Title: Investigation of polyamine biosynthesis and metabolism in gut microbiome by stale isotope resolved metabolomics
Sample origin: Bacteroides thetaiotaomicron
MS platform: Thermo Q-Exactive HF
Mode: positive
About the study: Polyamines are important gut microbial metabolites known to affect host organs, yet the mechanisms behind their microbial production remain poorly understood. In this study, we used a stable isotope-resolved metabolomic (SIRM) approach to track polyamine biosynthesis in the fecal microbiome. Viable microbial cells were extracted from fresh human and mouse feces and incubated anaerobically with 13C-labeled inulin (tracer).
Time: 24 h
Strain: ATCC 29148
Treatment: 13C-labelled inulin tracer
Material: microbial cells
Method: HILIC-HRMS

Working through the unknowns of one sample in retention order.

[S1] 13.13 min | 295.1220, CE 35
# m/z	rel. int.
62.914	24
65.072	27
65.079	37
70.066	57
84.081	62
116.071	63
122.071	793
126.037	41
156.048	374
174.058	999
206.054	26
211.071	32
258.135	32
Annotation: C13H19N4O2S+; most likely C13H19N4O2S as [M]+. No structure assigned. Estimated probability 0.87.
Ranked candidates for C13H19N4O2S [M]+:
- Cc1ncc(C[n+]2c(CO)sc(CCO)c2C)c(N)n1 (in silico) 0.10
- Cc1ncc(C[n+]2csc(CCOCO)c2C)c(N)n1 0.08
- Cc1ncc(C[n+]2cc(CCO)sc2CCO)c(N)n1 (in silico) 0.03
- something else 0.79
Peaks:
- m/z 174.058 C7H12NO2S+ (C6H7N3 lost)
- m/z 156.048 C7H10NOS+ (C6H9N3O lost)
- m/z 126.037 C6H8NS+ (C7H11N3O2 lost)
- m/z 122.071 C6H8N3+ (C7H11NO2S lost)
- m/z 116.071 C5H10NO2+ (C8H9N3S lost)
- m/z 84.081 C5H10N+
- m/z 70.066 C4H8N+

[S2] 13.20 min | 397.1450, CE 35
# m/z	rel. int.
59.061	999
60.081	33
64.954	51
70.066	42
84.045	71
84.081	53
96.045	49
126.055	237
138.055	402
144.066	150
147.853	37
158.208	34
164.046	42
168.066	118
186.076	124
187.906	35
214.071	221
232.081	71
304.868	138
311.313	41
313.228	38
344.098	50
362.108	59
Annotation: Ion formula probably C14H25N2O11+. Estimated probability 0.65. The spectrum may be mixed.
Ranked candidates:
- CC(=O)NC1C(O)OC(CO)C(O)C1OC1OC(C(=O)O)=CC(O)C1O as [M+NH4]+ 0.30
- CC(=O)NC1C(O)OC(CO)C(OC2OC(C(=O)O)C(O)C(O)C2N)C1O as [M+H]+ 0.04
- CC(=O)NC(C=O)C(OC1OC(C(=O)O)=CC(O)C1O)C(O)C(O)CO as [M+NH4]+ 0.04
- something else 0.62
Peaks:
- m/z 362.108 C14H20NO10+ (H2O + NH3 lost)
- m/z 344.098 C14H18NO9+ (2 H2O + NH3 lost)
- m/z 232.081 C9H14NO6+ (C5H11NO5 lost)
- m/z 214.071 C9H12NO5+ (C5H13NO6 lost)
- m/z 186.076 C8H12NO4+
- m/z 168.066 C8H10NO3+
- m/z 144.066 C6H10NO3+
- m/z 138.055 C7H8NO2+
- m/z 126.055 C6H8NO2+
- m/z 96.045 C5H6NO+
- m/z 84.081 C5H10N+
- m/z 84.045 C4H6NO+
- m/z 70.066 C4H8N+
- m/z 59.061 C2H7N2+

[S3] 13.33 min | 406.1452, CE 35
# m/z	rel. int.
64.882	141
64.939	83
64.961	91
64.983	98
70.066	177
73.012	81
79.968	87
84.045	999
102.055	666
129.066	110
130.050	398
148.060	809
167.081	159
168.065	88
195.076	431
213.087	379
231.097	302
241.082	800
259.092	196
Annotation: Tentatively H-Glu-Glu-Glu-OH, NC(CCC(=O)O)C(=O)NC(CCC(=O)O)C(=O)NC(CCC(=O)O)C(=O)O or a related isomer (C15H23N3O10, [M+H]+). Estimated probability 0.70.
Ranked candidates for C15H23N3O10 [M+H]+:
- H-Glu-Glu-Glu-OH, NC(CCC(=O)O)C(=O)NC(CCC(=O)O)C(=O)NC(CCC(=O)O)C(=O)O 0.70
- something else 0.30
Peaks:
- m/z 259.092 C10H15N2O6+ (C5H9NO4 lost)
- m/z 241.082 C10H13N2O5+ (C5H11NO5 lost)
- m/z 231.097 C9H15N2O5+ (C6H9NO5 lost)
- m/z 213.087 C9H13N2O4+ (C6H11NO6 lost)
- m/z 195.076 C9H11N2O3+
- m/z 167.081 C8H11N2O2+
- m/z 148.060 C5H10NO4+
- m/z 130.050 C5H8NO3+
- m/z 129.066 C5H9N2O2+
- m/z 102.055 C4H8NO2+
- m/z 84.045 C4H6NO+
- m/z 70.066 C4H8N+

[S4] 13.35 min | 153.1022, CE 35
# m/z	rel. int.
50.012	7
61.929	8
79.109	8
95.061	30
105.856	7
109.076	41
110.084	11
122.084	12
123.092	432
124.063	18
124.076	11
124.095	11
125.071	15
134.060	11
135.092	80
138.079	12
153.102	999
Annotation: C8H13N2O+; most likely C8H12N2O as [M+H]+. No structure assigned. Likely class: Diazines. Estimated probability 0.89.
Ranked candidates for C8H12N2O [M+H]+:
- 2-(3,6-dimethylpyrazin-2-yl)ethanol, Cc1cnc(C)c(CCO)n1 0.14
- CCc1cncc(CCO)n1 (in silico) 0.04
- Cc1cnc(CCO)c(C)n1 (in silico) 0.03
- CCc1cnc(CCO)cn1 (in silico) 0.03
- something else 0.76
Peaks:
- m/z 153.102 C8H13N2O+ (precursor)
- m/z 135.092 C8H11N2+ (H2O lost)
- m/z 123.092 C7H11N2+ (CH2O lost)
- m/z 109.076 C6H9N2+ (C2H4O lost)
- m/z 95.061 C5H7N2+ (C3H6O lost)

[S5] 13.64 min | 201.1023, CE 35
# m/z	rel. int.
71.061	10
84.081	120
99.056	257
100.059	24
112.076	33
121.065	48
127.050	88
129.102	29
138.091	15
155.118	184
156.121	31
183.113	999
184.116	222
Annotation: By mass alone: 84.081 C5H10N+. No formula scored well. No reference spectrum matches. The spectrum may be mixed.

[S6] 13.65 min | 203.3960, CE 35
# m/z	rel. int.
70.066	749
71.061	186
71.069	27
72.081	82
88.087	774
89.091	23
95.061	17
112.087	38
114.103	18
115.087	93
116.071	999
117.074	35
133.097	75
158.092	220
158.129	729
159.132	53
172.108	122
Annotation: No formula scored well. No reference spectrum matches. The spectrum may be mixed.

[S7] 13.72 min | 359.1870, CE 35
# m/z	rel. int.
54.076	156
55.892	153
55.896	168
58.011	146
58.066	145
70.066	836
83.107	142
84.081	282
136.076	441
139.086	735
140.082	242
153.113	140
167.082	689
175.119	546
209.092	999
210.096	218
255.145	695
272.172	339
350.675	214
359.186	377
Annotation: By mass alone: 140.082 C6H10N3O+, 136.076 C8H10NO+, 84.081 C5H10N+. Commonly read as 136.076 (tyrosine immonium), 84.081 (lysine or pipecolate immonium), though other structures fit. No formula scored well. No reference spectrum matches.

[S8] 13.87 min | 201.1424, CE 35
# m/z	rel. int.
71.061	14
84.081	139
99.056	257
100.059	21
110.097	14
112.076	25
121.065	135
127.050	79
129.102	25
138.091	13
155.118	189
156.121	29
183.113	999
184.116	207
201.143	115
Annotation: Composition C9H18N3O2+; not identified further. What was isolated is the M+1 isotope of that ion. Estimated probability 0.98.

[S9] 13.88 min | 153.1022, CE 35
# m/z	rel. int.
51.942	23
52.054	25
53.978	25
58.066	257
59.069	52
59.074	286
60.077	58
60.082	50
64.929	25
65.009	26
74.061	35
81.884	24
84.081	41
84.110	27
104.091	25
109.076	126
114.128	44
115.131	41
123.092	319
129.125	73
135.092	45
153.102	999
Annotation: Ion formula probably C8H13N2O+. Estimated probability 0.81.
Peaks:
- m/z 153.102 C8H13N2O+ (precursor)
- m/z 135.092 C8H11N2+ (H2O lost)
- m/z 123.092 C7H11N2+ (CH2O lost)
- m/z 109.076 C6H9N2+ (C2H4O lost)
- m/z 84.081 C5H10N+ (C3H3NO lost)
- m/z 74.061 C3H8NO+ (C5H5N lost)
- m/z 60.082 C3H10N+ (C5H3NO lost)
- m/z 58.066 C3H8N+ (C5H5NO lost)

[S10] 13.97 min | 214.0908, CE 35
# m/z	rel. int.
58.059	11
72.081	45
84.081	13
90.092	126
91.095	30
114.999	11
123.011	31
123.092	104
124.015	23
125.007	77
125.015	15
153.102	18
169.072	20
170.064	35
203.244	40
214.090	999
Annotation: By mass alone: 90.092 C4H12NO+, 84.081 C5H10N+, 72.081 C4H10N+. No formula scored well. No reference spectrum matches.

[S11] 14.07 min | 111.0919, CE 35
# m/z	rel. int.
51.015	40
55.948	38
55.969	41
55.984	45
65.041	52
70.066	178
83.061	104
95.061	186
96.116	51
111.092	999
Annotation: Composition C6H11N2+; not identified further. A better scan would help confirm this. Estimated probability 0.97.
Peaks:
- m/z 111.092 C6H11N2+ (precursor)
- m/z 95.061 C5H7N2+ (CH4 lost)
- m/z 83.061 C4H7N2+ (C2H4 lost)
- m/z 70.066 C4H8N+ (C2H3N lost)

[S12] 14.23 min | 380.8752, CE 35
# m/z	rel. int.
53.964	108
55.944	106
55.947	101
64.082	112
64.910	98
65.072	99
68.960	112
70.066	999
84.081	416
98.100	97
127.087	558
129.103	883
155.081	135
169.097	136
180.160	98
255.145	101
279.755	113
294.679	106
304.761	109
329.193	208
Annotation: By mass alone: 169.097 C8H13N2O2+, 129.103 C6H13N2O+, 127.087 C6H11N2O+, 84.081 C5H10N+. Commonly read as 84.081 (lysine or pipecolate immonium), though other structures fit. No formula scored well. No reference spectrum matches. The spectrum may be mixed.

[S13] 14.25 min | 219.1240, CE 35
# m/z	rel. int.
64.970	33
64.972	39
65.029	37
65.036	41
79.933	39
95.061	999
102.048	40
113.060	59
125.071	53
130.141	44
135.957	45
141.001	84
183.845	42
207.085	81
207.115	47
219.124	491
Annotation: Tentatively 1-(3,6-dihydro-2H-pyridin-1-yl)-3-pyridin-4-ylurea, O=C(Nc1ccncc1)NN1CC=CCC1 (C11H14N4O, [M+H]+). Estimated probability 0.56.
Ranked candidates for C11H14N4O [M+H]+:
- 1-(3,6-dihydro-2H-pyridin-1-yl)-3-pyridin-4-ylurea, O=C(Nc1ccncc1)NN1CC=CCC1 0.56
- something else 0.44
Peaks:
- m/z 219.124 C11H15N4O+ (precursor)
- m/z 125.071 C6H9N2O+ (C5H6N2 lost)
- m/z 95.061 C5H7N2+ (C6H8N2O lost)

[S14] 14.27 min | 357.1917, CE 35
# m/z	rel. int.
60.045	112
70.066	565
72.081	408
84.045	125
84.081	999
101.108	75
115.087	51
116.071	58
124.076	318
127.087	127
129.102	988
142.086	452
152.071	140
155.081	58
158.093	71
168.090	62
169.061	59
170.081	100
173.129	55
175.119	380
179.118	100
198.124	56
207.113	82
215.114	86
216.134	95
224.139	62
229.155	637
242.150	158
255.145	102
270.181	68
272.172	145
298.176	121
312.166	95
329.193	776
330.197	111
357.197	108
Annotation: By mass alone: 173.129 C8H17N2O2+, 170.081 C8H12NO3+, 169.061 C7H9N2O3+, 158.093 C6H12N3O2+, 155.081 C7H11N2O2+, 152.071 C8H10NO2+, 142.086 C7H12NO2+, 129.102 C6H13N2O+, 127.087 C6H11N2O+, 124.076 C7H10NO+, 116.071 C5H10NO2+, 115.087 C5H11N2O+, 101.108 C5H13N2+, 84.081 C5H10N+, 84.045 C4H6NO+, 72.081 C4H10N+, 70.066 C4H8N+. Commonly read as 84.081 (lysine or pipecolate immonium), 70.066 (proline immonium), though other structures fit. No formula scored well. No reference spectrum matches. The spectrum may be mixed.

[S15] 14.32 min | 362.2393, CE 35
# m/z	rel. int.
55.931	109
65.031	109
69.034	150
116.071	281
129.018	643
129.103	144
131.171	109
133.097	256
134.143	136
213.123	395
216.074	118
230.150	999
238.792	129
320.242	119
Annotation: By mass alone: 133.097 C5H13N2O2+, 129.103 C6H13N2O+, 116.071 C5H10NO2+, 69.034 C4H5O+. No formula scored well. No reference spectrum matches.

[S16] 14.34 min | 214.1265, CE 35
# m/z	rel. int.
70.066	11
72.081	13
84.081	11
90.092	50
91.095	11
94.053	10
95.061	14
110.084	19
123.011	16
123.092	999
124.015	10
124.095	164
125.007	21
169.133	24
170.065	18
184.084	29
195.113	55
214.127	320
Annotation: Ion formula probably C10H17N2O3+. What was isolated is the M+1 isotope of that ion. Estimated probability 0.82. The spectrum may be mixed.
